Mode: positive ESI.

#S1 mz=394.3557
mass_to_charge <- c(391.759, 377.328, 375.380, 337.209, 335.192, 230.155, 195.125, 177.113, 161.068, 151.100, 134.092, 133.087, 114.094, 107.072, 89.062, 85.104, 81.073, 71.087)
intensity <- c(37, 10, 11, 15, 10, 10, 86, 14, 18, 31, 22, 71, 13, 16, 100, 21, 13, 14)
assignment <- c(NA, "C21H45O5+", NA, NA, NA, NA, "C8H19O5+", NA, NA, NA, NA, NA, NA, "C4H11O3+", NA, NA, NA, "C5H11+")
Call: Tentatively 2-[2-[2-(2-tridecoxyethoxy)ethoxy]ethoxy]ethanol, CCCCCCCCCCCCCOCCOCCOCCOCCO or a related isomer (C21H44O5, [M+NH4]+). Class: Organooxygen compounds. This scan alone may not settle the call. Confidence 0.58. Retention 457 s.
Candidates for C21H44O5 [M+NH4]+, with the chance of each: 2-[2-[2-(2-tridecoxyethoxy)ethoxy]ethoxy]ethanol, CCCCCCCCCCCCCOCCOCCOCCOCCO (58%) | not listed (42%)

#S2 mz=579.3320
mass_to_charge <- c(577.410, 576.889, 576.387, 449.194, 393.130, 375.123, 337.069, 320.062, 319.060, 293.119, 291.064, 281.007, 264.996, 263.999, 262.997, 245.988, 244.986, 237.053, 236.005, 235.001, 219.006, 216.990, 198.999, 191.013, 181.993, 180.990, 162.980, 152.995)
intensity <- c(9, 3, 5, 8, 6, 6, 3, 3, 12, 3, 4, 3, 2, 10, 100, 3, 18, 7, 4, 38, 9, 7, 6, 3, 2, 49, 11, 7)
assignment <- c(NA, NA, NA, "C20H34O9P+", "C16H26O9P+", NA, NA, NA, NA, NA, NA, NA, NA, NA, NA, NA, "C8H6O7P+", NA, NA, NA, NA, "C7H6O6P+", "C4H8O7P+", NA, NA, "C4H6O6P+", "C4H4O5P+", "C3H6O5P+")
Call: Best ion formula, uncertain: C28H52O10P+. Another ion of the same compound would help confirm this. Confidence 0.71. Retention 493 s.

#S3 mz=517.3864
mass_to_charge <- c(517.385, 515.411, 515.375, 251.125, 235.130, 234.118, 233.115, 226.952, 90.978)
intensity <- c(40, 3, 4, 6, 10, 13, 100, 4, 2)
assignment <- c("C30H54NaO5+ (precursor)", NA, NA, NA, "C12H20NaO3+", NA, NA, NA, NA)
Call: Ion C30H54NaO5+, likely [M+Na]+ of C30H54O5; structure open. Confidence 0.88. Retention 583 s.

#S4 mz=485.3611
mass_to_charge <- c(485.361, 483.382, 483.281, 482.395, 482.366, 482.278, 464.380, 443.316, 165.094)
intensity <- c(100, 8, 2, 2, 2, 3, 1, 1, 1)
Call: Composition C29H50NaO4+; not identified further. Another ion of the same compound would help confirm this. Retention 493 s.

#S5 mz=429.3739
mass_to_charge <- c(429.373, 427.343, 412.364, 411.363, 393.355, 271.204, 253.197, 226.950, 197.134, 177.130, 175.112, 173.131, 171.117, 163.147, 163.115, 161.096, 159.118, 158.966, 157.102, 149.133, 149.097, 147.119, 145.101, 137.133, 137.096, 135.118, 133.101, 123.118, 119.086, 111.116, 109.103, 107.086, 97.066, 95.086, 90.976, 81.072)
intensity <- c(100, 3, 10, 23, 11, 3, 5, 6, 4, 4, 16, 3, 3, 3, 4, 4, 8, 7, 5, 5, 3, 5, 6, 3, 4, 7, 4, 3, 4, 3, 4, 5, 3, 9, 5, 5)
assignment <- c("C29H49O2+ (precursor)", NA, NA, "C29H47O+", "C29H45+", "C19H27O+", NA, NA, "C15H17+", "C12H17O+", "C12H15O+", "C13H17+", "C13H15+", "C12H19+", NA, "C11H13O+", "C12H15+", NA, "C12H13+", "C11H17+", "C10H13O+", "C11H15+", "C11H13+", "C10H17+", "C9H13O+", "C10H15+", "C10H13+", "C9H15+", "C9H11+", "C8H15+", "C8H13+", "C8H11+", "C6H9O+", "C7H11+", NA, NA)
Call: Tentatively CCC(CCC(C)C1CCC2C3C(=O)C=C4CC(O)CCC4(C)C3CCC12C)C(C)C or a related isomer (C29H48O2, [M+H]+). Class: Steroids and steroid derivatives. Confidence 0.51. Retention 563 s.
Candidates for C29H48O2 [M+H]+, with the chance of each: CCC(CCC(C)C1CCC2C3C(=O)C=C4CC(O)CCC4(C)C3CCC12C)C(C)C (35%) | CCC(CCC(C)C1CCC2C3C(C=O)=C4CC(O)CCC4(C)C3CCC12C)C(C)C (7%) | Stigmastane-3,6-dione, CCC(CCC(C)C1CCC2C3CC(=O)C4CC(=O)CCC4(C)C3CCC12C)C(C)C (5%) | not listed (53%)

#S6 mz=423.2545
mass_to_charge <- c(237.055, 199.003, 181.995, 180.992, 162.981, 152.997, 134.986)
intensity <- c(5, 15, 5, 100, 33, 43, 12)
assignment <- c("C8H14O6P+", NA, NA, "C4H6O6P+", "C4H4O5P+", "C3H6O5P+", "C3H4O4P+")
Call: Best ion formula, uncertain: C20H40O7P+. This scan alone may not settle the call. Confidence 0.73. Retention 445 s.
Candidates for C20H39O7P [M+H]+, with the chance of each: dibutyl 2-dibutoxyphosphorylbutanedioate, CCCCOC(=O)CC(C(=O)OCCCC)P(=O)(OCCCC)OCCCC (39%) | not listed (61%)

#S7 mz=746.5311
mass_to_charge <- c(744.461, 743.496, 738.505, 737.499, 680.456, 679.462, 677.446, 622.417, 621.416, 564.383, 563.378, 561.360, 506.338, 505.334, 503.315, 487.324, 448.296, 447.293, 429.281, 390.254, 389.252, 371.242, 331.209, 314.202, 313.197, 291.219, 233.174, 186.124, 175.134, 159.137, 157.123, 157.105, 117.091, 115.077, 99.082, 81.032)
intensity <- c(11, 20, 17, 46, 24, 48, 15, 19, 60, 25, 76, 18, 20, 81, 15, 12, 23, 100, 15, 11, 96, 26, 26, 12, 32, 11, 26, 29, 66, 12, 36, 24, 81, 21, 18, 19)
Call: Small ions: 115.077 C6H11O2+. Formula: undetermined. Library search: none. Retention 565 s.

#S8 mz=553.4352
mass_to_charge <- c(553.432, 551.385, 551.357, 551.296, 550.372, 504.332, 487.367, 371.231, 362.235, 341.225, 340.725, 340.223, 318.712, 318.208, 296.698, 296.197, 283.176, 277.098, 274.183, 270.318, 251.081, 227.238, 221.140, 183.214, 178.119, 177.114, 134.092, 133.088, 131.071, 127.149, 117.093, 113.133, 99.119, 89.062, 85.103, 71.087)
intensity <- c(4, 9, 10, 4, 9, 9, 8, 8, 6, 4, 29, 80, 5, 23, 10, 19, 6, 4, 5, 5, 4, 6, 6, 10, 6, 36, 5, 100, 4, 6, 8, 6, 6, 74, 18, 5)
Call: Small ions: 127.149 C9H19+, 117.093 C6H13O2+, 113.133 C8H17+, 99.119 C7H15+. Formula: undetermined. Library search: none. Retention 447 s.

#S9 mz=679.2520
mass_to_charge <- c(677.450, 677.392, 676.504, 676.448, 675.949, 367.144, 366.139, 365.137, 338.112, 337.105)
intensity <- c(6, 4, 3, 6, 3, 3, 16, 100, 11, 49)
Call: Candidate ion formulas, none certain: C40H39O10+, score 0.16. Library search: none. Retention 536 s.

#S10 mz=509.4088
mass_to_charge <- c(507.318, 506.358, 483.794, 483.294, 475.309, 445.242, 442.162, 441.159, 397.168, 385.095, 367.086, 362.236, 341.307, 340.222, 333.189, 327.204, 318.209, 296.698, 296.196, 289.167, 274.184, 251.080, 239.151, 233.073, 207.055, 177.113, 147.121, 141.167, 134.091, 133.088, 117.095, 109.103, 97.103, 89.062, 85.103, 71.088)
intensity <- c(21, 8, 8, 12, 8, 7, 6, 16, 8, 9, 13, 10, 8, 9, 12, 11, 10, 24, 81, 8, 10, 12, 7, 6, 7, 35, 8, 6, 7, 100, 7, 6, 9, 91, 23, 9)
assignment <- c(NA, NA, NA, NA, NA, NA, NA, NA, NA, NA, NA, NA, NA, NA, NA, "C14H31O8+", NA, NA, NA, NA, NA, NA, "C10H23O6+", NA, NA, NA, NA, NA, NA, NA, NA, "C8H13+", "C7H13+", NA, NA, NA)
Call: Best ion formula, uncertain: C27H57O8+. This scan alone may not settle the call. Confidence 0.73. Retention 444 s.
Candidates for C27H56O8 [M+H]+, with the chance of each: CCCCCCCCCCCCCOCCOCCOCCOCCOCCOCCOCCO (8%) | CC(C)CCCCCCCCCCOCCOCCOCCOCCOCCOCCOCCO (6%) | not listed (86%)

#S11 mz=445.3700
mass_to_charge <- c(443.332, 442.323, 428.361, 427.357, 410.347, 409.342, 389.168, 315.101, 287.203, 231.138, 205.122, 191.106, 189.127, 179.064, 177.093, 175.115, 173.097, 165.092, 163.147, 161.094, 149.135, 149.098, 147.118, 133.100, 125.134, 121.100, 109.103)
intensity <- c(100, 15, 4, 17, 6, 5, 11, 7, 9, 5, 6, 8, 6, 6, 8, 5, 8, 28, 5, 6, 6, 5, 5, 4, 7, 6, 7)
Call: Losses from the precursor: H2O to 427.357. Small ions: 125.134 C9H17+, 109.103 C8H13+. Formula: undetermined. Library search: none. Retention 496 s.

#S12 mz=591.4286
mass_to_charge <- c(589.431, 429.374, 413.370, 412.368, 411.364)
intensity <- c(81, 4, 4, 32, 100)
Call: Best ion formula, uncertain: C35H59O7+. Retention 476 s.

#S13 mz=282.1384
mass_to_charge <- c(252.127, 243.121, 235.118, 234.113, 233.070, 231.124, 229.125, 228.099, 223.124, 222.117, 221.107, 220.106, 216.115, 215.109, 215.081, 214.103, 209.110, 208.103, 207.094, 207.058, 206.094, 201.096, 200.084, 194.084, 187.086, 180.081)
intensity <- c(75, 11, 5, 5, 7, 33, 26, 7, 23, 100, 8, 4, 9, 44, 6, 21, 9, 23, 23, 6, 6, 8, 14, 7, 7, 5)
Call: Losses from the precursor: CH2O to 252.127, C2H4O2 to 222.117. Formula: undetermined. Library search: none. Retention 470 s.

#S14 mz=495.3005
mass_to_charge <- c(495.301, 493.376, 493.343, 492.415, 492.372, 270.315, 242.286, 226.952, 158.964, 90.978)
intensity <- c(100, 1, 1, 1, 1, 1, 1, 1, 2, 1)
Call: Composition C29H45NaO3P+; not identified further. Another ion of the same compound would help confirm this. Retention 556 s.

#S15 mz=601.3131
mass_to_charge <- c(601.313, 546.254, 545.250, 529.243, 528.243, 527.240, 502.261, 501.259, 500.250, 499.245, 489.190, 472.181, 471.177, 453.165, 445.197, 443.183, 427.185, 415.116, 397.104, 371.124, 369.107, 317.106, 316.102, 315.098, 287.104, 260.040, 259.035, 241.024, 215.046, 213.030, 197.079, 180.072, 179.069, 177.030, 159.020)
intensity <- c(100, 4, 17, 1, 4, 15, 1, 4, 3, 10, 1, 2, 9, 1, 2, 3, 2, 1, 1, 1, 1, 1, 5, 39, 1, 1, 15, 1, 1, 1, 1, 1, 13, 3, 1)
assignment <- c("C28H51NaO10P+ (precursor)", NA, "C24H43NaO10P+", NA, NA, "C24H41NaO9P+", NA, NA, NA, NA, NA, NA, "C20H33NaO9P+", NA, NA, "C19H33NaO8P+", "C19H33NaO7P+", NA, NA, NA, NA, NA, NA, NA, NA, NA, NA, NA, NA, NA, NA, NA, NA, NA, NA)
Call: Ion C28H51NaO10P+, likely [M+Na]+ of C28H51O10P; structure open. This scan alone may not settle the call. Confidence 0.78. Retention 491 s.

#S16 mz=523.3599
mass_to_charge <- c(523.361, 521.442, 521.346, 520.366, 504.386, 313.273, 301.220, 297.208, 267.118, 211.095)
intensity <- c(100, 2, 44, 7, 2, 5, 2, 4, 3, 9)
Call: Best ion formula, uncertain: C28H52NaO7+. Retention 514 s.

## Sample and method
Species: Homo sapiens
MS platform: impact
Preparation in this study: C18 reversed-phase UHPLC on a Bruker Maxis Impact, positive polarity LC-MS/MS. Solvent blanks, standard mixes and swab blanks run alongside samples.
This injection: method: C18 RP-UHPLC, positive mode, Bruker Maxis Impact; material: Stool
Data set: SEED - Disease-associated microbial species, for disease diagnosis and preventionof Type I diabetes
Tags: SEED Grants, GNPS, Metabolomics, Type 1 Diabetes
